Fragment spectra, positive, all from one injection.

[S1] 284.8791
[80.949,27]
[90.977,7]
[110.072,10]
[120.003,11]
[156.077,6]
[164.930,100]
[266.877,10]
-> No annotation. It comes off at 106 s.

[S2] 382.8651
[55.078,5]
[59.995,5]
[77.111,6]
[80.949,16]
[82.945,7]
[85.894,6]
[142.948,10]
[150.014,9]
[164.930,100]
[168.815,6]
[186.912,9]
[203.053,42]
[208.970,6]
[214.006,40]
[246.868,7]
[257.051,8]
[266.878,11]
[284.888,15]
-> Reads as inorganic or metal-containing ion. A better scan would help confirm this. It comes off at 107 s.

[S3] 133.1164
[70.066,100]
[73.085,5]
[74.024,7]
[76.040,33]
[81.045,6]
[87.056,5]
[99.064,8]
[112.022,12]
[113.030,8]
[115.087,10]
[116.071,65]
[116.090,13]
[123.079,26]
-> Ion formula probably C5H14N3O+. What was isolated is the M+1 isotope of that ion. It comes off at 108 s.

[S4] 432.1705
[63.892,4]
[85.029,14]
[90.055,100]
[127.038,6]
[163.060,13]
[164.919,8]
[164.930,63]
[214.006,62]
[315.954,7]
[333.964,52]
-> Small ions: 90.055 C3H8NO2+, 85.029 C4H5O2+. It comes off at 109 s.

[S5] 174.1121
[60.045,29] = C2H6NO+
[60.056,14]
[69.034,6] = C4H5O+
[70.066,100] = C4H8N+
[71.050,23] = C4H7O+
[72.081,7] = C4H10N+
[84.045,12] = C4H6NO+ loss of C4H10O2
[84.081,11] = C5H10N+ loss of C3H6O3
[85.029,44] = C4H5O2+ loss of C4H11NO
[85.040,8]
[96.044,9] = C5H6NO+ loss of C3H10O2
[97.029,34] = C5H5O2+ loss of C3H11NO
[114.055,43] = C5H8NO2+ loss of C3H8O
[115.039,60] = C5H7O3+ loss of C3H9N
[126.055,11] = C6H8NO2+ loss of C2H8O
[128.071,11] = C6H10NO2+ loss of C2H6O
[156.065,7]
[174.110,17]
-> Ion formula probably C8H16NO3+. It comes off at 118 s.

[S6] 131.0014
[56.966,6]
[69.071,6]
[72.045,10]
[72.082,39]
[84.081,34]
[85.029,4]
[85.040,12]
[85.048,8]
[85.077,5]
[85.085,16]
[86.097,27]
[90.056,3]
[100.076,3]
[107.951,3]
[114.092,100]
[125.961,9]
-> Unknown. It comes off at 119 s.

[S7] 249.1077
[56.050,19] = C3H6N+
[74.061,77] = C3H8NO+
[84.045,68] = C4H6NO+
[84.082,3]
[102.055,54] = C4H8NO2+ from *CCC(N)C(=O)O
[110.071,4]
[120.066,100] = C4H10NO3+ from *NC(C(=O)O)C(C)O
[130.050,27] = C5H8NO3+ from *C(=O)CCC(N)C(=O)O
[131.952,3]
[140.070,12] = C7H10NO2+
[148.061,14] = C5H10NO4+ from *C(=O)NC(C(=O)O)C(C)O
[185.092,10] = C8H13N2O3+ loss of CH2O2 + H2O
[186.076,16] = C8H12NO4+ loss of CH5NO2
[201.205,3]
[231.097,28]
[232.081,9] = C9H14NO6+ loss of NH3
[249.108,30] = precursor
-> Likely gamma-glutamylthreonine, CC(O)C(NC(=O)CCC(N)C(=O)O)C(=O)O (C9H16N2O6, [M+H]+). Class: Carboxylic acids and derivatives. It comes off at 120 s.
Chance of each structure for C9H16N2O6 [M+H]+: gamma-glutamylthreonine, CC(O)C(NC(=O)CCC(N)C(=O)O)C(=O)O 77%; something else 23%

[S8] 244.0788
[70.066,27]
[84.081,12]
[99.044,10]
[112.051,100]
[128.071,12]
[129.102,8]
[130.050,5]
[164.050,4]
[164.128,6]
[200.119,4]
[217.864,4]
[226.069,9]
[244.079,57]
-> Ion formula probably C8H15NNaO6+. Another ion of the same compound would help confirm this. It comes off at 120 s.

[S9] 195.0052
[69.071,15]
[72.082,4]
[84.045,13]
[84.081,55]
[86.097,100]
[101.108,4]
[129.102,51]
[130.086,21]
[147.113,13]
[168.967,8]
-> Unknown. It comes off at 120 s.

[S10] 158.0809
[58.066,5] = C3H8N+
[70.066,100] = C4H8N+ pyrrolinium (proline/pyrrolidine immonium)
[72.082,8] = C4H10N+ loss of C3H2O3
[84.081,19] = C5H10N+ loss of C2H2O3
[97.008,15]
[100.039,5] = C4H6NO2+ loss of C3H6O
[100.076,5] = C5H10NO+ loss of C2H2O2
[106.992,9]
[112.076,14] = C6H10NO+ loss of CH2O2
[116.016,5]
[125.003,55]
[130.050,5] = C5H8NO3+ loss of C2H4
[140.071,12] = C7H10NO2+ loss of H2O
[158.081,63] = precursor
-> Likely N-acetylproline, CC(=O)N1CCCC1C(=O)O (C7H11NO3, [M+H]+). Class: Carboxylic acids and derivatives. It comes off at 121 s.
Chance of each structure for C7H11NO3 [M+H]+: N-acetylproline, CC(=O)N1CCCC1C(=O)O 76%; 2-acetamidopent-4-enoic acid, C=CCC(NC(C)=O)C(=O)O 3%; something else 21%

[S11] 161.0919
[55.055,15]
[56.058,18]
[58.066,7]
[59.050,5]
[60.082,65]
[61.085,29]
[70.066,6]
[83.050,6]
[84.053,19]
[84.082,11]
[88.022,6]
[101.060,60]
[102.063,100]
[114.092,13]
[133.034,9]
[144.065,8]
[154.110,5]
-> Ion formula probably C6H13N2O3+. It comes off at 121 s.

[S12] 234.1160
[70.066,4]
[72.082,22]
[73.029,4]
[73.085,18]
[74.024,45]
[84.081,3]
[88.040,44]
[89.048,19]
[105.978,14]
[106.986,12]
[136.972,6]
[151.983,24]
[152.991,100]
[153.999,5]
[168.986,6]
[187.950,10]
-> Ion formula probably C9H17N2O5+. What was isolated is the M+1 isotope of that ion. It comes off at 123 s.

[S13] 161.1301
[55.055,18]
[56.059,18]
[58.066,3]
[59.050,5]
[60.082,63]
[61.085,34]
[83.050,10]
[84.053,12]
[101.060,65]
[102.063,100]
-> Small ions: 101.060 C5H9O2+. It comes off at 124 s.

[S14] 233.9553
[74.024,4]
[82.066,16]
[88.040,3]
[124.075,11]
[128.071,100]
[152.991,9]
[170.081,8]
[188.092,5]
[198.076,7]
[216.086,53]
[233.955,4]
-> Ion formula probably C3H8NO5S3+. A better scan would help confirm this. Some main peaks are unassigned, so the spectrum may be mixed. It comes off at 130 s.

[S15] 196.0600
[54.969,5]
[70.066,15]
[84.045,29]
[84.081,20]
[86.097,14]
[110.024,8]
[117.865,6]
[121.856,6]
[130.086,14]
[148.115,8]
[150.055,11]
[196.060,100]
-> The ion is C9H10NO4+. May be an in-source fragment. It comes off at 133 s.

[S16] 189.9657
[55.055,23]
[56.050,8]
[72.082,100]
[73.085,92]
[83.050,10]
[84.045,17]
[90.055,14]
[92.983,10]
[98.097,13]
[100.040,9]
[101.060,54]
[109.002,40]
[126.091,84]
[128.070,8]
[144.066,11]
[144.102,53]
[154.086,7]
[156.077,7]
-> Unassigned. It comes off at 133 s.

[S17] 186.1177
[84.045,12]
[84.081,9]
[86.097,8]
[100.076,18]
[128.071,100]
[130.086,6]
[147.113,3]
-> Not annotated. It comes off at 134 s.

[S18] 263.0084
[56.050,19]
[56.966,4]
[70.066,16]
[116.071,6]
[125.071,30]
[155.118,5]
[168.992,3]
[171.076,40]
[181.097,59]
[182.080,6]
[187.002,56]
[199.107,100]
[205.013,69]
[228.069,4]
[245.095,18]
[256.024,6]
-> Unknown. It comes off at 135 s.

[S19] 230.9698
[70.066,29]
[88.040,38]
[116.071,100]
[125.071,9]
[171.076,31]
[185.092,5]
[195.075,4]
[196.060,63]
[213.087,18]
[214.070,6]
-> Not annotated. It comes off at 135 s.

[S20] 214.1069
[55.019,6] = C3H3O+
[70.066,5] = C4H8N+
[84.081,34] = C5H10N+
[95.050,4] = C6H7O+
[121.065,7] = C8H9O+ loss of C2H7NO3
[136.075,4] = C8H10NO+ loss of C2H6O3
[138.092,4] = C8H12NO+ loss of C2H4O3
[148.076,8] = C9H10NO+ loss of CH6O3
[149.060,7] = C9H9O2+ loss of CH7NO2
[150.091,4] = C9H12NO+ loss of CH2O2 + H2O
[166.086,14] = C9H12NO2+ loss of CH4O2
[167.070,26] = C9H11O3+ loss of CH5NO
[178.086,6]
[179.070,12] = C10H11O3+ loss of H2O + NH3
[184.097,41] = C9H14NO3+ loss of CH2O
[196.096,18] = C10H14NO3+ loss of H2O
[197.080,9] = C10H13O4+ loss of NH3
[214.107,100] = precursor
-> Ion C10H16NO4+, likely [M+H]+ of C10H15NO4; structure open. It comes off at 136 s.

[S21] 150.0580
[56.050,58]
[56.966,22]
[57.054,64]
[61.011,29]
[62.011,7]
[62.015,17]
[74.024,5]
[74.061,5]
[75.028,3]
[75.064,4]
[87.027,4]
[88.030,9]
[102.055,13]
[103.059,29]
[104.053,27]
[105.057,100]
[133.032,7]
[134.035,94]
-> The ion is C5H12NO2S+. Some main peaks are unassigned, so the spectrum may be mixed. It comes off at 137 s.

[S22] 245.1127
[70.066,26] = C4H8N+
[84.045,43] = C4H6NO+
[102.055,6] = C4H8NO2+
[116.071,87] = C5H10NO2+
[181.097,15] = C9H13N2O2+ loss of CH2O2 + H2O
[209.056,5]
[209.092,12] = C10H13N2O3+ loss of 2 H2O
[227.102,100]
-> The ion is C10H17N2O5+. Class: Carboxylic acids and derivatives. It comes off at 138 s.

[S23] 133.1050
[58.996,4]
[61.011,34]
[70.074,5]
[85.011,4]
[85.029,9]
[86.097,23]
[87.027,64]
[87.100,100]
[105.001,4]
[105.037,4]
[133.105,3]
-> The ion is C6H14NO2+. What was isolated is the M+1 isotope of that ion. It comes off at 140 s.

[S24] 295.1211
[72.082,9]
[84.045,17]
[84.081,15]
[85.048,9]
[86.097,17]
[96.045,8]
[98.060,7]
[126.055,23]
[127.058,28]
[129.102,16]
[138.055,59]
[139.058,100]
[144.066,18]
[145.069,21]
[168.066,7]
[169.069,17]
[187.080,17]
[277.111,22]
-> The ion is C11H20NO8+. What was isolated is the M+1 isotope of that ion. It comes off at 140 s.

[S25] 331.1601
[70.066,15] = C4H8N+
[72.081,61] = C4H10N+
[74.061,8] = C3H8NO+
[84.045,10] = C4H6NO+
[84.081,80] = C5H10N+
[86.097,44] = C5H12N+
[116.071,20] = C5H10NO2+
[129.102,100] = C6H13N2O+
[130.050,29] = C5H8NO3+
[133.060,18] = C4H9N2O3+
[143.081,7] = C6H11N2O2+
[147.076,47] = C5H11N2O3+
[157.134,16] = C8H17N2O+
[171.075,7]
[171.149,30] = C9H19N2O+
[199.144,13] = C10H19N2O2+
[216.098,9] = C8H14N3O4+
[218.150,11] = C9H20N3O3+
-> Ion formula probably C13H23N4O6+. The call may need more than this one scan. It comes off at 141 s.

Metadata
Acquired on: Q Exactive
Method: iterative inclusion list acquisition
Material: sewage sludge
Title: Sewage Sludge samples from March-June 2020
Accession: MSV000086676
